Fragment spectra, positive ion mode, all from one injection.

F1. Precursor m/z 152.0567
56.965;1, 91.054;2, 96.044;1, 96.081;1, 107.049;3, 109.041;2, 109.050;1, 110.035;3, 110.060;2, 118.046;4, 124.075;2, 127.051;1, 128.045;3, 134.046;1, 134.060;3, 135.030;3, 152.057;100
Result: The ion is C5H6N5O+. Retention 0.8 min.

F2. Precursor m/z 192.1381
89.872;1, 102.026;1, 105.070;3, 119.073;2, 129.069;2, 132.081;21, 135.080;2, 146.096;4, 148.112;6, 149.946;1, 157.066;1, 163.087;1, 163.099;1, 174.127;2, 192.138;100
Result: [M+H]+ of C12H17NO; best candidate, uncertain: 4-ethyl-2-phenylmorpholine, CCN1CCOC(c2ccccc2)C1. (p = 0.58). Retention 0.8 min.
Possible structures for C12H17NO [M+H]+ (probability): 4-ethyl-2-phenylmorpholine, CCN1CCOC(c2ccccc2)C1, p=58%; none of these, p=42%
Peak formulas, by exact mass: 192.138 C12H18NO+ precursor; 174.127 C12H16N+ (loss of H2O); 148.112 C10H14N+ (loss of C2H4O); 146.096 C10H12N+ (loss of C2H6O); 135.080 C9H11O+ (loss of C3H7N); 132.081 C9H10N+ (loss of C3H8O); 129.069 C10H9+ (loss of C2H9NO); 119.073 C8H9N+•; 105.070 C8H9+ (loss of C4H9NO)

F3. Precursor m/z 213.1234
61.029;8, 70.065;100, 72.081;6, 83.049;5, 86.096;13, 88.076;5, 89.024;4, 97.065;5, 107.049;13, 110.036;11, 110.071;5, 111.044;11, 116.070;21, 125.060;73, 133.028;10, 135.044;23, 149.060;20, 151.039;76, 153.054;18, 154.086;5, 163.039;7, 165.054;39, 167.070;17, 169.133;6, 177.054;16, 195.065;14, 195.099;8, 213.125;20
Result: [M+H]+ of C10H16N2O3; a weak lead is Pro-Pro, O=C(O)C1CCCN1C(=O)C1CCCN1 or something close to it. (p = 0.58). Retention 0.8 min.
Possible structures for C10H16N2O3 [M+H]+ (probability): Pro-Pro, O=C(O)C1CCCN1C(=O)C1CCCN1, p=58%; none of these, p=42%
Peak formulas, by exact mass: 213.125 C10H17N2O3+ precursor; 169.133 C9H17N2O+ (loss of CO2); 167.070 C9H11O3+ (loss of CH6N2); 154.086 C8H12NO2+ (loss of C2H5NO); 153.054 C8H9O3+ (loss of C2H8N2); 149.060 C9H9O2+ (loss of CH8N2O); 135.044 C8H7O2+ (loss of C2H10N2O); 125.060 C7H9O2+ (loss of C3H8N2O); 116.070 C5H10NO2+ (loss of C5H7NO); 111.044 C6H7O2+; 110.036 C6H6O2+•; 107.049 C7H7O+; 97.065 C6H9O+; 89.024 C3H5O3+; 88.076 C4H10NO+; 86.096 C5H12N+; 83.049 C5H7O+; 72.081 C4H10N+; 70.065 C4H8N+; 61.029 C2H5O2+

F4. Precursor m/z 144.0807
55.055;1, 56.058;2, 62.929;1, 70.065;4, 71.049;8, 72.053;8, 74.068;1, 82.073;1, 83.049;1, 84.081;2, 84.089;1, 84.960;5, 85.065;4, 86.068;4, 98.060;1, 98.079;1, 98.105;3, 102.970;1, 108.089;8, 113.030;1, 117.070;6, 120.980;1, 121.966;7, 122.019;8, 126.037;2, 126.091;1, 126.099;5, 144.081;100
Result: Best ion formula, uncertain: C10H10N+. This scan alone may not settle the call. Retention 0.8 min.

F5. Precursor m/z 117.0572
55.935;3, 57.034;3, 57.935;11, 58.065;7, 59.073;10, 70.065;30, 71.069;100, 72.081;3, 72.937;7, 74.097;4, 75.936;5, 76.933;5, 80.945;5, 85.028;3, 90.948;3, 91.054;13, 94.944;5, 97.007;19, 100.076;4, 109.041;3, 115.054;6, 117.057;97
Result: Formula: undetermined. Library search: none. Retention 0.8 min.

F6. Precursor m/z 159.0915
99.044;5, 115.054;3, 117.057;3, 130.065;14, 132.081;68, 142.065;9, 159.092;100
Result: C10H11N2+; most likely C10H10N2 as [M+H]+. No structure assigned. (p = 0.81). Retention 0.8 min.
Possible structures for C10H10N2 [M+H]+ (probability): 1,2,3,4-tetrahydropyrrolo[2,3-b]indole, c1ccc2c3c([nH]c2c1)NCC3, p=15%; none of these, p=85%
Peak formulas, by exact mass: 159.092 C10H11N2+ precursor; 142.065 C10H8N+ (loss of NH3); 132.081 C9H10N+ (loss of HCN); 130.065 C9H8N+ (loss of CH3N)

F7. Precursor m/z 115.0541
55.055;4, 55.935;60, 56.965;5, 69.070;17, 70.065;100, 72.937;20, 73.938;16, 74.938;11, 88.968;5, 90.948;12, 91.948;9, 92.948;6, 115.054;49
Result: Reads as inorganic or metal-containing ion. This scan alone may not settle the call. (p = 0.78). Retention 0.9 min.

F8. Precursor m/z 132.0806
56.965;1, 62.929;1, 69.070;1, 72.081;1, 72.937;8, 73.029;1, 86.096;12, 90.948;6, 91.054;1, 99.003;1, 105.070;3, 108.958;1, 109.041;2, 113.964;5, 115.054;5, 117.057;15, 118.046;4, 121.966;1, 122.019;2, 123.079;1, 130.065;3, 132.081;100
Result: The ion is C9H10N+. May be an in-source fragment. Retention 0.9 min.

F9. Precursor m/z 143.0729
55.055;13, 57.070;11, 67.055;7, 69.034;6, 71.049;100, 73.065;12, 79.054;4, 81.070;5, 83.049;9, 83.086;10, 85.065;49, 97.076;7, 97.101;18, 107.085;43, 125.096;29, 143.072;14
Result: Formula: undetermined. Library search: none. Retention 0.9 min.

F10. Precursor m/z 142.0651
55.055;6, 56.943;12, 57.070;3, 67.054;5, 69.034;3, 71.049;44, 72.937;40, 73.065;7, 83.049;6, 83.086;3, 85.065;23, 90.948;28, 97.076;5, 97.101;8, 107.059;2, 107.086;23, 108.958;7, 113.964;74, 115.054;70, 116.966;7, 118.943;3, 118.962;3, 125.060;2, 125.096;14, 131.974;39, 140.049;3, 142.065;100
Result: The ion is C10H8N+. This scan alone may not settle the call. Some main peaks are unassigned, so the spectrum may be mixed. Retention 0.9 min.

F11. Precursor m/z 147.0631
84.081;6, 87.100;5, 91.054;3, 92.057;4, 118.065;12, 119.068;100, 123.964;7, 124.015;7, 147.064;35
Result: The ion is C9H8NO+. What was isolated is the M+1 isotope of that ion. Retention 0.9 min.

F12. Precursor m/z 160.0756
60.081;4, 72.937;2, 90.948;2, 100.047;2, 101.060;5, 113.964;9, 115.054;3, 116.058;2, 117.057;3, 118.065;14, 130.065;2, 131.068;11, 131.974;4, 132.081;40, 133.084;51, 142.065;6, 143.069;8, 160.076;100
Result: [M+H]+ of C10H9NO, probably Indole-3-acetaldehyde, O=CCc1c[nH]c2ccccc12. Retention 0.9 min.

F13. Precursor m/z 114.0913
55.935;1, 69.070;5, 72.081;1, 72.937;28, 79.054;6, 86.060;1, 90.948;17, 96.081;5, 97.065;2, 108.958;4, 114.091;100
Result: C6H12NO+; most likely C6H11NO as [M+H]+. No structure assigned. Retention 0.9 min.

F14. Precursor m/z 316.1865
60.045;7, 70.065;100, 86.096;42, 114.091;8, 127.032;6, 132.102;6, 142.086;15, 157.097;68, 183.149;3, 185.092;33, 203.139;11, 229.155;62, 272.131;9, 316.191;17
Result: [M+H]+ of C14H25N3O5; a weak lead is Ser-Pro-Ile, CCC(C)C(NC(=O)C1CCCN1C(=O)C(N)CO)C(=O)O or something close to it. (p = 0.54). Retention 0.9 min.
Possible structures for C14H25N3O5 [M+H]+ (probability): Ser-Pro-Ile, CCC(C)C(NC(=O)C1CCCN1C(=O)C(N)CO)C(=O)O, p=54%; Ser-Pro-Leu, CC(C)CC(NC(=O)C1CCCN1C(=O)C(N)CO)C(=O)O, p=10%; none of these, p=36%
Peak formulas, by exact mass: 229.155 C11H21N2O3+ (loss of C3H5NO2); 203.139 C9H19N2O3+; 185.092 C8H13N2O3+; 157.097 C7H13N2O2+; 142.086 C7H12NO2+; 132.102 C6H14NO2+; 114.091 C6H12NO+; 86.096 C5H12N+; 70.065 C4H8N+; 60.045 C2H6NO+

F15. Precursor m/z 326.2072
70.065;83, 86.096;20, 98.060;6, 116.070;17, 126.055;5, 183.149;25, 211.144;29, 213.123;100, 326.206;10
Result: [M+H]+ of C16H27N3O4; a weak lead is Ile-Pro-Pro, CCC(C)C(N)C(=O)N1CCCC1C(=O)N1CCCC1C(=O)O or something close to it. (p = 0.57). Retention 0.9 min.
Possible structures for C16H27N3O4 [M+H]+ (probability): Ile-Pro-Pro, CCC(C)C(N)C(=O)N1CCCC1C(=O)N1CCCC1C(=O)O, p=57%; Leu-Pro-Pro, CC(C)CC(N)C(=O)N1CCCC1C(=O)N1CCCC1C(=O)O, p=13%; none of these, p=30%
Peak formulas, by exact mass: 326.206 C16H28N3O4+ precursor; 213.123 C10H17N2O3+; 211.144 C11H19N2O2+; 183.149 C10H19N2O+; 126.055 C6H8NO2+; 116.070 C5H10NO2+; 98.060 C5H8NO+; 86.096 C5H12N+; 70.065 C4H8N+

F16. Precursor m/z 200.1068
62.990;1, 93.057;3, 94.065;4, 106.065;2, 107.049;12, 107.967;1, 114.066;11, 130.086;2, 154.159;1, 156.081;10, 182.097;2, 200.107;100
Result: The ion is C13H14NO+. This scan alone may not settle the call. (p = 0.96). Retention 0.9 min.
Peak formulas, by exact mass: 200.107 C13H14NO+ precursor; 182.097 C13H12N+ (loss of H2O); 156.081 C11H10N+ (loss of C2H4O); 107.049 C7H7O+ (loss of C6H7N); 106.065 C7H8N+ (loss of C6H6O); 94.065 C6H8N+; 93.057 C6H7N+•

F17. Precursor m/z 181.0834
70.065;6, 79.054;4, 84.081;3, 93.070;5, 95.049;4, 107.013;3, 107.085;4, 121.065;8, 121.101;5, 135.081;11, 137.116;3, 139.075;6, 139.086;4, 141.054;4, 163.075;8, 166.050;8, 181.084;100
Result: Small ions: 139.086 C7H11N2O+, 70.065 C4H8N+. Formula: undetermined. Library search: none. Retention 1.0 min.

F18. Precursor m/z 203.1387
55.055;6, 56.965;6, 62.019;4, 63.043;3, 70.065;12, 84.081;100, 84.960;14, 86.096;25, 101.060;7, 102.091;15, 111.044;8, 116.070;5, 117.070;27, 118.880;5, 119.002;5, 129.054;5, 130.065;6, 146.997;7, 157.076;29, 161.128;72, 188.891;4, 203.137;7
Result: Best ion formula, uncertain: C9H19N2O3+. (p = 0.83). Retention 1.0 min.
Peak formulas, by exact mass: 203.137 C9H19N2O3+ precursor; 161.128 C7H17N2O2+ (loss of C2H2O); 129.054 C6H9O3+ (loss of C3H10N2); 116.070 C5H10NO2+ (loss of C4H9NO); 111.044 C6H7O2+ (loss of C3H12N2O); 102.091 C5H12NO+; 101.060 C5H9O2+; 86.096 C5H12N+; 84.081 C5H10N+; 70.065 C4H8N+; 55.055 C4H7+

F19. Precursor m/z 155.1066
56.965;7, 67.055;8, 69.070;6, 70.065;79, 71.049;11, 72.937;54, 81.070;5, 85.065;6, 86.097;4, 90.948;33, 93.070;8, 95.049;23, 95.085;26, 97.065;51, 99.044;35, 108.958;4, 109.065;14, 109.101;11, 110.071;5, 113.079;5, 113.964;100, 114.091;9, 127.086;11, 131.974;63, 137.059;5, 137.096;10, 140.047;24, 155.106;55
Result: Precursor loses CH2O2 to 109.101, C2H6O to 109.065, C4H8 to 99.044, C2H4O2 to 95.085. Small ions: 137.096 C9H13O+, 127.086 C6H11N2O+, 114.091 C6H12NO+, 110.071 C5H8N3+, 109.101 C8H13+, 109.065 C7H9O+, 99.044 C5H7O2+, 97.065 C6H9O+, 95.085 C7H11+, 95.049 C6H7O+, 93.070 C7H9+, 85.065 C5H9O+, 81.070 C6H9+, 71.049 C4H7O+, 69.070 C5H9+, 67.055 C5H7+. Formula: undetermined. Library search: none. Retention 1.0 min.

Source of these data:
Source given for the study: environmental samples
MS platform: Q Exactive
This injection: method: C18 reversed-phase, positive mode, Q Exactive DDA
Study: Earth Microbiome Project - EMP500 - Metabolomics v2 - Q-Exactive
Keywords: Earth Microbiome Project, Sequencing, Soil, Sediment, Animal, Water
